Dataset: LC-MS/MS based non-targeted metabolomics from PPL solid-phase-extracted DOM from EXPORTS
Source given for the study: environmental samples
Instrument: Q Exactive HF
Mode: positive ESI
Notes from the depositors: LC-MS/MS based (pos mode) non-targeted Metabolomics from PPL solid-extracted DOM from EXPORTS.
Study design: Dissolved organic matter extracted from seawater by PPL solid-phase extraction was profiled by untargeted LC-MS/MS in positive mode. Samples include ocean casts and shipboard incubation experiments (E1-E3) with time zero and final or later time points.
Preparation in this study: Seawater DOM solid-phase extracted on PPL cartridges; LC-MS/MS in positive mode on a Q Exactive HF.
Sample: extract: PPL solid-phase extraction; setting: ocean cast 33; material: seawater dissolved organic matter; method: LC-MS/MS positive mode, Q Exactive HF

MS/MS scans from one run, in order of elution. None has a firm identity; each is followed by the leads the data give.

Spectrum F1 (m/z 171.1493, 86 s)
strong (>30%): 89.071 [C3H9N2O+ (C6H10 lost)] 72.045 [C3H6NO+ (C6H13N lost)] 171.149 [C9H19N2O+ precursor]
medium (5-30%): 83.086 [C6H11+ (C3H8N2O lost)] 55.055 [C4H7+] 148.977
weak (<5%): 143.086 111.045 125.059 130.967 79.055 147.945 69.070 139.039
Result: Likely formula C9H18N2O ([M+H]+, ion C9H19N2O+).
Chance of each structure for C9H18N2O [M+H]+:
3-Cyclohexyl-1,1-dimethylurea, CN(C)C(=O)NC1CCCCC1 (0.14)
none of these (0.86)

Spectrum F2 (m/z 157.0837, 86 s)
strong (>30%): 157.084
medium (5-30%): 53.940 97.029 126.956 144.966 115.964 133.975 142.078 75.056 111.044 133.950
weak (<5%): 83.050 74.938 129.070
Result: Small ions: 111.044 C6H7O2+, 97.029 C5H5O2+, 83.050 C5H7O+. Formula: undetermined. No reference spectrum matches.

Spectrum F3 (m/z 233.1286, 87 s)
strong (>30%): 233.129 [C13H17N2O2+ precursor]
medium (5-30%): 187.124 [C12H15N2+ (CH2O2 lost)] 219.010
weak (<5%): 189.139 [C12H17N2+ (CO2 lost)] 187.076 [C12H11O2+ (CH6N2 lost)] 205.134 [C12H17N2O+ (CO lost)] 215.120 205.098 [C11H13N2O2+ (C2H4 lost)] 159.080 [C11H11O+ (C2H6N2O lost)] 143.086 [C11H11+ (C2H6N2O2 lost)] 131.086 [C10H11+] 145.065 [C10H9O+ (C3H8N2O lost)] 215.085 163.075 [C10H11O2+ (C3H6N2 lost)]
Result: Likely formula C13H16N2O2 ([M+H]+, ion C13H17N2O2+).

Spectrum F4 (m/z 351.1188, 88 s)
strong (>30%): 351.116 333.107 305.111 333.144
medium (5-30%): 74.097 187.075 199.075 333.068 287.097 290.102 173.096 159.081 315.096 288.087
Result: Small ions: 159.081 C11H11O+, 74.097 C4H12N+. Formula: undetermined. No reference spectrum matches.

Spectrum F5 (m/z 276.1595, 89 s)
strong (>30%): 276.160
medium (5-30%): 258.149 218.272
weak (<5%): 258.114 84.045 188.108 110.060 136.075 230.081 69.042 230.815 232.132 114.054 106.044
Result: Tentative composition C16H22NO3+.

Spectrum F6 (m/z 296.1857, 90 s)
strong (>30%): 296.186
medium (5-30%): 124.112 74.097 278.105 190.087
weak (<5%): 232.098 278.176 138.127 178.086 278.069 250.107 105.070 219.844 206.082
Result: Tentative composition C16H26NO4+.

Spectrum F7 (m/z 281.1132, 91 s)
strong (>30%): 281.114 [C13H17N2O5+ precursor]
medium (5-30%): 263.102 263.139 235.108 [C12H15N2O3+ (CH2O2 lost)] 264.087 [C13H14NO5+ (NH3 lost)] 192.103 [C11H14NO2+ (C2H3NO3 lost)] 236.092 [C12H14NO4+ (CH3NO lost)] 221.093 [C11H13N2O3+ (C2H4O2 lost)] 218.081 [C12H12NO3+ (CH5NO2 lost)] 220.097 [C12H14NO3+ (CH3NO2 lost)] 121.102 [C9H13+] 110.061 [C6H8NO+] 119.086 [C9H11+] 135.081 [C9H11O+]
Result: Ion formula C13H17N2O5+; adduct and structure open.

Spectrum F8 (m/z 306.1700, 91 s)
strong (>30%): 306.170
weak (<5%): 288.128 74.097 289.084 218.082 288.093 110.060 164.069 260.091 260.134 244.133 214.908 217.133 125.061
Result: Tentative composition C17H24NO4+. A better scan would help confirm this.

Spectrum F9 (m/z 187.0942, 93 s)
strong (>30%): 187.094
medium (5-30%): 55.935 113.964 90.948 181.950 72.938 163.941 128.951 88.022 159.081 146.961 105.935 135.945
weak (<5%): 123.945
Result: Formula: undetermined. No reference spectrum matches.

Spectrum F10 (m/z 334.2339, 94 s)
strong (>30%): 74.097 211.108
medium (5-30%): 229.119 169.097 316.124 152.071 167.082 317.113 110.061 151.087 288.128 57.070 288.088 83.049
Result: Small ions: 110.061 C6H8NO+, 83.049 C5H7O+, 74.097 C4H12N+, 57.070 C4H9+. Tentative formulas, best first: C15H32N3O5+ 0.26. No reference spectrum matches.

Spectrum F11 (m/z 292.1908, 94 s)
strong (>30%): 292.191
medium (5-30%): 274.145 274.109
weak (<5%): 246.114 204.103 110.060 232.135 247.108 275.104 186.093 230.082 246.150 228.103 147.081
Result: Likely formula C17H25NO3 ([M+H]+, ion C17H26NO3+).

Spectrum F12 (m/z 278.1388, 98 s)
strong (>30%): 278.140 [C15H20NO4+ precursor]
medium (5-30%): 128.071 [C6H10NO2+] 196.098 [C10H14NO3+ (C5H6O lost)] 260.131
weak (<5%): 232.098 [C13H14NO3+ (C2H6O lost)] 260.094 261.124 250.110 204.103 [C12H14NO2+ (C3H6O2 lost)] 232.134 [C14H18NO2+ (CH2O2 lost)] 110.060 [C6H8NO+] 233.129 82.065 [C5H8N+] 162.092 [C10H12NO+]
Result: Likely formula C15H19NO4 ([M+H]+, ion C15H20NO4+).

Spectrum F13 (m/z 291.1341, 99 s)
strong (>30%): 291.135 [C15H19N2O4+ precursor]
medium (5-30%): 273.123 245.125 247.109 [C13H15N2O3+ (C2H4O lost)] 131.086 [C10H11+] 217.086 [C13H13O3+ (C2H6N2O lost)]
weak (<5%): 159.080 [C11H11O+] 199.075 145.101 [C11H13+] 259.110 147.080 [C10H11O+] 173.096 [C12H13O+] 230.118 [C14H16NO2+ (CH3NO2 lost)] 273.087
Result: Likely formula C15H18N2O4 ([M+H]+, ion C15H19N2O4+).

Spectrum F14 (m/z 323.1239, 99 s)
strong (>30%): 323.124 [C15H19N2O6+ precursor] 305.112 277.118
medium (5-30%): 74.097 [C4H12N+] 305.151 216.102 [C13H14NO2+] 259.104 278.103 [C14H16NO5+ (CH3NO lost)] 234.112 166.097 260.091 306.097 [C15H16NO6+ (NH3 lost)] 189.091 [C12H13O2+] 188.107 [C12H14NO+]
Result: Tentative composition C15H19N2O6+.

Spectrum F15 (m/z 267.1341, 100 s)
strong (>30%): 267.134 [C13H19N2O4+ precursor]
medium (5-30%): 249.123 249.087 107.086 [C8H11+] 221.129 [C12H17N2O2+ (CH2O2 lost)] 178.086 [C10H12NO2+ (C3H7NO2 lost)] 176.070 [C10H10NO2+ (C3H9NO2 lost)] 250.107 [C13H16NO4+ (NH3 lost)] 133.065 [C9H9O+] 222.076 [C11H12NO4+ (C2H7N lost)] 203.070 [C12H11O3+ (CH8N2O lost)] 124.076 [C7H10NO+] 179.069 135.080 [C9H11O+]
Result: Tentative composition C13H19N2O4+.
Chance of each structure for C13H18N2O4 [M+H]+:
COc1cc(OC)nc(C2CCCCC2C(=O)O)n1 (0.19)
none of these (0.81)
